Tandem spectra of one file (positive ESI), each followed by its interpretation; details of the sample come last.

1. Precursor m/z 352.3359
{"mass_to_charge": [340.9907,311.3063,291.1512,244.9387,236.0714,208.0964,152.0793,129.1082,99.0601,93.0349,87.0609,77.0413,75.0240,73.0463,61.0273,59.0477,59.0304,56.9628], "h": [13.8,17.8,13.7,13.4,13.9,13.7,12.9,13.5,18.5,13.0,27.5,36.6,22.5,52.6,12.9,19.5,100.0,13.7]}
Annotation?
By mass alone: 61.0273 C2H5O2+, 59.0477 C3H7O+. Observed at 1358 s.

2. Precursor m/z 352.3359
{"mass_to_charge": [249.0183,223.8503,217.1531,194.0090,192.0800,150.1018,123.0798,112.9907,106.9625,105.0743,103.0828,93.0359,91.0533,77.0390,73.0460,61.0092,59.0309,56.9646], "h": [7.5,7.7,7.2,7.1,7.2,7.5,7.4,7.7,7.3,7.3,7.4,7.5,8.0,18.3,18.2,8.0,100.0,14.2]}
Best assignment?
By mass alone: 123.0798 C8H11O+, 91.0533 C7H7+. Observed at 1359 s.

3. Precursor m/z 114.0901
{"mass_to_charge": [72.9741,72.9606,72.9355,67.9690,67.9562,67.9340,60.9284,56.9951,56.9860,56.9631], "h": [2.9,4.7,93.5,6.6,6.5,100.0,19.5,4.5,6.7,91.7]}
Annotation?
Tentative composition C6H12NO+. A better scan would help confirm this. Some main peaks are unassigned, so the spectrum may be mixed. Observed at 1362 s.

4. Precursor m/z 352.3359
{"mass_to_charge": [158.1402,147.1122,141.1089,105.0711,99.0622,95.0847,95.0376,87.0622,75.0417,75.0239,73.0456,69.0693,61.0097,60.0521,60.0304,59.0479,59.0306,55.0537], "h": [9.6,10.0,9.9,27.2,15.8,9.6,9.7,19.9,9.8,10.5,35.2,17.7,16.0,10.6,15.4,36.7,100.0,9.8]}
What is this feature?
By mass alone: 95.0847 C7H11+, 69.0693 C5H9+, 59.0479 C3H7O+, 55.0537 C4H7+. Observed at 1363 s.

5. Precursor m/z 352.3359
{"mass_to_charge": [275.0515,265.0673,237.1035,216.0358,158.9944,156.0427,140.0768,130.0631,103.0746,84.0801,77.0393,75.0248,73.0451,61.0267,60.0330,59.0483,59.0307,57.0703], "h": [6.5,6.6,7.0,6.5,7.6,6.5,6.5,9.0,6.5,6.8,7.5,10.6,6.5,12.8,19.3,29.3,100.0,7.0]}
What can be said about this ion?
By mass alone: 84.0801 C5H10N+, 59.0483 C3H7O+, 57.0703 C4H9+. Observed at 1364 s.

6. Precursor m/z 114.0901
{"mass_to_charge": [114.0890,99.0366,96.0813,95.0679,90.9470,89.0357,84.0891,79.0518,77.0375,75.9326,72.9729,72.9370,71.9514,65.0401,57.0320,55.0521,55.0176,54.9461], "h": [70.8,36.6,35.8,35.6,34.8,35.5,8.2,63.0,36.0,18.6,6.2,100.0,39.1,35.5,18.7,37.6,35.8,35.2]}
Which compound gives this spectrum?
Tentative composition C6H12NO+. Some main peaks are unassigned, so the spectrum may be mixed. Observed at 1367 s.

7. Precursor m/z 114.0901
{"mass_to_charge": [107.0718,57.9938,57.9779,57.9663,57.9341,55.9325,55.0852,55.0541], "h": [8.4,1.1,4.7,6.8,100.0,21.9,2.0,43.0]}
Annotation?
Composition C6H12NO+; not identified further. A better scan would help confirm this. Some main peaks are unassigned, so the spectrum may be mixed. Observed at 1368 s.

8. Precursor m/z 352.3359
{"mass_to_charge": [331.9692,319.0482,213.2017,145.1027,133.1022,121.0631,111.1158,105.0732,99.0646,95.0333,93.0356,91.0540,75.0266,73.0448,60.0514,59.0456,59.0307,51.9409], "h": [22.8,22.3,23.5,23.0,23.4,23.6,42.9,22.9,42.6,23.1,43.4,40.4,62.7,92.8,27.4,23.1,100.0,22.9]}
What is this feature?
By mass alone: 111.1158 C8H15+, 91.0540 C7H7+. Possible markers: 91.0540 (benzyl or tropylium). Observed at 1368 s.

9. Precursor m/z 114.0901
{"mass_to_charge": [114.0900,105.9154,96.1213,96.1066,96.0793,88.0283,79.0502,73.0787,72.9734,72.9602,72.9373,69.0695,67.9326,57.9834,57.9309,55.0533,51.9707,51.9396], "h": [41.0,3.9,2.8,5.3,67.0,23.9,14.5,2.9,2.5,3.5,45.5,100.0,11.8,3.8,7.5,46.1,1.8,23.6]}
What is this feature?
Composition C6H12NO+; not identified further. A better scan would help confirm this. Observed at 1372 s.
Assigned peaks: 55.0533: C4H7+ loss of C2H5NO | 69.0695: C5H9+ loss of CH3NO | 96.0793: C6H10N+ loss of H2O | 114.0900: C6H12NO+ (precursor)
Candidates for C6H11NO [M+H]+, with the chance of each: Caprolactam, OC1=NCCCCC1 (0.14) | something else (0.86)

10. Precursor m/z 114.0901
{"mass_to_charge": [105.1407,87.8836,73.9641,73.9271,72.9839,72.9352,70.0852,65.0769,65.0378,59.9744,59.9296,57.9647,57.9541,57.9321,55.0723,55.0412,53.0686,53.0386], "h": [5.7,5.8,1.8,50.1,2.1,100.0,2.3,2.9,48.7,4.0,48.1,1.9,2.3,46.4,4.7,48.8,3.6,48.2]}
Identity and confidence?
Likely formula C6H11NO ([M+H]+, ion C6H12NO+). Some main peaks are unassigned, so the spectrum may be mixed. Observed at 1373 s.

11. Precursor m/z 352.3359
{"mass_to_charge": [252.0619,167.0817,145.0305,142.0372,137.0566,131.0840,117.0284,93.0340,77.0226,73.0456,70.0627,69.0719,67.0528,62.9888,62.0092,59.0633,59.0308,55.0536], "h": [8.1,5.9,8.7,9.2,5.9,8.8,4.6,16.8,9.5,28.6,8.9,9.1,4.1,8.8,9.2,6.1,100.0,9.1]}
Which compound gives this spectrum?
By mass alone: 131.0840 C10H11+, 77.0226 C2H5O3+, 55.0536 C4H7+. Observed at 1374 s.

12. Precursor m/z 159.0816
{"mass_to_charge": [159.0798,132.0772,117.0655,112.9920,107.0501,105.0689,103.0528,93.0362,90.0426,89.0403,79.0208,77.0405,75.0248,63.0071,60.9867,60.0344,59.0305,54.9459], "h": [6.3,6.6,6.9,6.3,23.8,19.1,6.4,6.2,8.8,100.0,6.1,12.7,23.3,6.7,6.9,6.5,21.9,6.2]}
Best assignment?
Ranked ion formulas (unconfirmed): C8H15OS+, score 0.32. Observed at 1376 s.

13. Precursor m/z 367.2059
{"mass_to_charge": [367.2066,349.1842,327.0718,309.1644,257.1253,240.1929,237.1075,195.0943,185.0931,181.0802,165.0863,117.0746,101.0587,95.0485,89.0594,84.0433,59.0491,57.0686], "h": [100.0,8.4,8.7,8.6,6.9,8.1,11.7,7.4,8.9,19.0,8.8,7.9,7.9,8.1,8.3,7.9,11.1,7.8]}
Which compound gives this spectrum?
By mass alone: 89.0594 C4H9O2+, 84.0433 C4H6NO+, 59.0491 C3H7O+, 57.0686 C4H9+. Possible markers: 89.0594 (polyethylene glycol unit), 84.0433 (glutamate or glutamine fragment). Observed at 1377 s.

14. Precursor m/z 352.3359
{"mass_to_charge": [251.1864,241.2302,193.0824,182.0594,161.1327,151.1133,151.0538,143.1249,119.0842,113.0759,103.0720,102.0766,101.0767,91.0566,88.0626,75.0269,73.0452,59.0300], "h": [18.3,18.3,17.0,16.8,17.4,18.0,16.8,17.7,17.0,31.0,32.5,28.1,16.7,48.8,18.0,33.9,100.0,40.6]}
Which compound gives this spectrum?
By mass alone: 119.0842 C9H11+. Observed at 1379 s.

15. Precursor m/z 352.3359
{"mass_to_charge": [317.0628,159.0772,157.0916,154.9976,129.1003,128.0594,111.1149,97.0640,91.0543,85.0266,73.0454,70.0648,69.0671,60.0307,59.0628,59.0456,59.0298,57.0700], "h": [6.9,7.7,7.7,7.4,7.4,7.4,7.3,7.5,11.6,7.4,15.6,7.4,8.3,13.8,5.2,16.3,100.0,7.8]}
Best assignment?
By mass alone: 111.1149 C8H15+, 91.0543 C7H7+, 70.0648 C4H8N+, 57.0700 C4H9+. Observed at 1379 s.

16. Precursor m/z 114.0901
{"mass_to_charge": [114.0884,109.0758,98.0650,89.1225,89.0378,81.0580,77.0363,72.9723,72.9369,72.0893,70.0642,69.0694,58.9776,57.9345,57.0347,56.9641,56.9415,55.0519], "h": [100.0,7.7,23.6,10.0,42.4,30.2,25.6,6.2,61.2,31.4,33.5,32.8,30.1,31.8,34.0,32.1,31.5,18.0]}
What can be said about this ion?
Neutral losses: CH3NO to 69.0694. By mass alone: 70.0642 C4H8N+, 69.0694 C5H9+. Possible markers: 70.0642 (proline immonium). Observed at 1383 s.

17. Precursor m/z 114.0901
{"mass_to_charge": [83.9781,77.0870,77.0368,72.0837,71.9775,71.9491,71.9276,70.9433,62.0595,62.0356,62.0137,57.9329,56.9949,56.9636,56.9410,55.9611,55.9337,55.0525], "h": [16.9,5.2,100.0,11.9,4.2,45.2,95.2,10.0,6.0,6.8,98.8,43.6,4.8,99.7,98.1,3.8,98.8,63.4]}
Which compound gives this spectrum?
Tentative composition C6H12NO+. A better scan would help confirm this. Some main peaks are unassigned, so the spectrum may be mixed. Observed at 1383 s.

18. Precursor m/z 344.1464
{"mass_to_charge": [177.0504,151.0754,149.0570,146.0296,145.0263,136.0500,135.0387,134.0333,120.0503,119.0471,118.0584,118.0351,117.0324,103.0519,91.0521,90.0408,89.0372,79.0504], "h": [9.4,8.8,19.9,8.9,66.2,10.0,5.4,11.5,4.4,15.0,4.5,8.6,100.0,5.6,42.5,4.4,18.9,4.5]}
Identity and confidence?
Composition C19H22NO5+; not identified further. A better scan would help confirm this. Observed at 1384 s.
Assigned peaks: 89.0372: C7H5+ | 117.0324: C8H5O+ | 119.0471: C8H7O+ | 136.0500: C8H8O2+• | 145.0263: C9H5O2+ loss of C10H17NO3

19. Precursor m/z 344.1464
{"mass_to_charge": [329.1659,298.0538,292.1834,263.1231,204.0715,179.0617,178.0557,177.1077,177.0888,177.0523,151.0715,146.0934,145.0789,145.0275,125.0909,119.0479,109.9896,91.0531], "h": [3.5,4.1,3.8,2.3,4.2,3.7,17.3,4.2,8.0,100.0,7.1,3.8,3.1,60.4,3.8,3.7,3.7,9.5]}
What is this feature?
Composition C19H22NO5+; not identified further. A better scan would help confirm this. Observed at 1386 s.
Assigned peaks: 91.0531: C7H7+ | 145.0275: C9H5O2+ loss of C10H17NO3 | 177.0523: C10H9O3+ loss of C9H13NO2 | 177.0888: C11H13O2+ loss of C8H9NO3

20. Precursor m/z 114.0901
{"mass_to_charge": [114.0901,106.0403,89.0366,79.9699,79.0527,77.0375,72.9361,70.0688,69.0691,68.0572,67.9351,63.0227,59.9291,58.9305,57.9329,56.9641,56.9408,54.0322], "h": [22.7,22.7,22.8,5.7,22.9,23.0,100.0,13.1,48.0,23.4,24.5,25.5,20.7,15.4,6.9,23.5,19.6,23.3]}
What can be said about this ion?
Tentative composition C6H12NO+. Some main peaks are unassigned, so the spectrum may be mixed. Observed at 1388 s.

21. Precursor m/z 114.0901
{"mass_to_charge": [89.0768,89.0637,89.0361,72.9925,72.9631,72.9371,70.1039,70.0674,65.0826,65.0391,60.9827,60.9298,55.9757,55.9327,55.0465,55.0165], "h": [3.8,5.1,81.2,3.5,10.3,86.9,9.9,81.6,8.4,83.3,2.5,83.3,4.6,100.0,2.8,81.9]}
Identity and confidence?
Tentative composition C6H12NO+. Some main peaks are unassigned, so the spectrum may be mixed. Observed at 1389 s.

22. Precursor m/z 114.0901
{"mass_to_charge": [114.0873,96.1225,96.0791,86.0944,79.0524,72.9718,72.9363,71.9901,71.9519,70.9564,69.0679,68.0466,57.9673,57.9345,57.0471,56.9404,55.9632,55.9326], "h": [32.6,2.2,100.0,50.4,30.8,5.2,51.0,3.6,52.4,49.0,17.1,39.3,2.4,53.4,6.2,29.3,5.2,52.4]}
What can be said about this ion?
Likely formula C6H11NO ([M+H]+, ion C6H12NO+). Some main peaks are unassigned, so the spectrum may be mixed. Observed at 1393 s.

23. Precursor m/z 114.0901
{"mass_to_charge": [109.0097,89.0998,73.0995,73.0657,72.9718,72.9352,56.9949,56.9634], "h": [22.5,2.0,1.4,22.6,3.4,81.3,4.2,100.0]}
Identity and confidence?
Composition C6H12NO+; not identified further. A better scan would help confirm this. Some main peaks are unassigned, so the spectrum may be mixed. Observed at 1393 s.

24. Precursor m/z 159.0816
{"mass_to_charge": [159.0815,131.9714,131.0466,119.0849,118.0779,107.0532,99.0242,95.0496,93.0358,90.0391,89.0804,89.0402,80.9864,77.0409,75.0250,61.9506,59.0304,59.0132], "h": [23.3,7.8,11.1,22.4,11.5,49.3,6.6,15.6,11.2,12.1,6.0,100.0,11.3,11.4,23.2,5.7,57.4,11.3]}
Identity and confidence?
By mass alone: 119.0849 C9H11+. Observed at 1395 s.

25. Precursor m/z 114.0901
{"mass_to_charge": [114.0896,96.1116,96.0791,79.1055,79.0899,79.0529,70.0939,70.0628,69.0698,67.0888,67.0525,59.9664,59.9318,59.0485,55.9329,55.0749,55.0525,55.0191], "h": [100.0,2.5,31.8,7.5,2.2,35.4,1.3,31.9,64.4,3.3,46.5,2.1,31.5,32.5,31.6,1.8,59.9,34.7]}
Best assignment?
Composition C6H12NO+; not identified further. A better scan would help confirm this. Observed at 1396 s.

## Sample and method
Species: Brachypodium distachyon
MS platform: 6520 Quadrupole Time-of-Flight LC/MS
Preparation in this study: Nutrient solution centrifuged, 1.6 mL dried and redissolved in 100 uL water; 20 uL injected on C18 (Hypersil Gold AQ) column, water/acetonitrile formic acid gradient, Agilent 6520 qTOF, positive mode, m/z 100-1500.
Sample: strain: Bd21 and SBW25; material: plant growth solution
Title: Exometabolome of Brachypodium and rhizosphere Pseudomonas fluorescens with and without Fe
